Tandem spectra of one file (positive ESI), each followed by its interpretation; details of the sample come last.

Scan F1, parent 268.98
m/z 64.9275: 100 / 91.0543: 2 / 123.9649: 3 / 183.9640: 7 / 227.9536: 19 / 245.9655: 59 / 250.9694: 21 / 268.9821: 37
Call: Likely inorganic or metal-containing ion. Confidence 0.65. Retention 233 s.

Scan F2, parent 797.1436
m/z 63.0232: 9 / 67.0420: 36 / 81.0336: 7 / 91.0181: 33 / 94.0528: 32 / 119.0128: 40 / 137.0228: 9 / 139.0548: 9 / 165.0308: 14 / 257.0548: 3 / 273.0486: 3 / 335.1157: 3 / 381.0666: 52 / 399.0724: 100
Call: The ion at 399.0724 would be the monomer if this is a proton-bound dimer. Low-mass fragments fit 81.0336 C5H5O+, 63.0232 C5H3+. Retention 233 s.

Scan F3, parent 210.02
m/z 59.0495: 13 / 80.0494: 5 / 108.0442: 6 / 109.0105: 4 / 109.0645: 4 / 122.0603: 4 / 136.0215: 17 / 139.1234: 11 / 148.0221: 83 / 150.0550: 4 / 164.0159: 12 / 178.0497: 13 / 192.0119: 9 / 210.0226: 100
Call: Low-mass fragments fit 108.0442 C6H6NO+, 80.0494 C5H6N+, 59.0495 C3H7O+. Retention 245 s.

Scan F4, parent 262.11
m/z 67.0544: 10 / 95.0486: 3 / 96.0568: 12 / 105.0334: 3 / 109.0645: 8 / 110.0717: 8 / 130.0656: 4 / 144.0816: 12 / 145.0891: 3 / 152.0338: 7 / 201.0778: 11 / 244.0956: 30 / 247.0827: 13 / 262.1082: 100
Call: Low-mass fragments fit 110.0717 C5H8N3+, 109.0645 C7H9O+, 67.0544 C5H7+. Retention 209 s.

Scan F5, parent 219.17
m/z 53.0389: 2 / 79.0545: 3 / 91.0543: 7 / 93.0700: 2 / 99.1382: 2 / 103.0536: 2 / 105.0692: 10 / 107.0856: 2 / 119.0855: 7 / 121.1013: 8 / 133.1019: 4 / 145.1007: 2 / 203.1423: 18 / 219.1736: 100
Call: Not annotated. Retention 201 s.

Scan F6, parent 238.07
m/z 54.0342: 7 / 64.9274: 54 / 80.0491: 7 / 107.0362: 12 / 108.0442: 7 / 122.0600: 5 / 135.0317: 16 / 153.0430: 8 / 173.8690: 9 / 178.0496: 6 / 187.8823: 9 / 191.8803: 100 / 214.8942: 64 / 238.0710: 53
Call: Low-mass fragments fit 122.0600 C7H8NO+, 108.0442 C6H6NO+, 80.0491 C5H6N+, 54.0342 C3H4N+. Retention 247 s.

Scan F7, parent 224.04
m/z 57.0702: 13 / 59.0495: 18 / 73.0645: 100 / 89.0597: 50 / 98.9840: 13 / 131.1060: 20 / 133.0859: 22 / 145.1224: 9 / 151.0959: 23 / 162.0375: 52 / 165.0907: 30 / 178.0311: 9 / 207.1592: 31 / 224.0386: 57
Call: Unknown. Retention 236 s.

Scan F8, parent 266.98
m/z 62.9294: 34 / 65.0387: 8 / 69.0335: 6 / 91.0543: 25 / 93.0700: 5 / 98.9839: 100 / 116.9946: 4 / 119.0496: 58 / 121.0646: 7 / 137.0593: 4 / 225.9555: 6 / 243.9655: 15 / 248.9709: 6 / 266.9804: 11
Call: Low-mass fragments fit 69.0335 C4H5O+, 65.0387 C5H5+. Retention 231 s.

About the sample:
Organism or sample type: Homo sapiens
MS platform: Q Exactive
Study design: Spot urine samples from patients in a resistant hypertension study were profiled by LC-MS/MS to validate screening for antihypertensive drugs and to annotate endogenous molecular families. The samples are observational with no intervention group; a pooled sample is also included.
Material: urine
Clinical group: resistant hypertension patients
Method: pHILIC, Q Exactive, positive mode MS/MS
Smoking: NonSmoker
Extract: chloroform/methanol/water (1:3:1)
Dataset: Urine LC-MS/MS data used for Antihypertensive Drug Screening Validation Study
Tags: urine, drug screening, metabolomics, antihypertensives, human, metabolism
MassIVE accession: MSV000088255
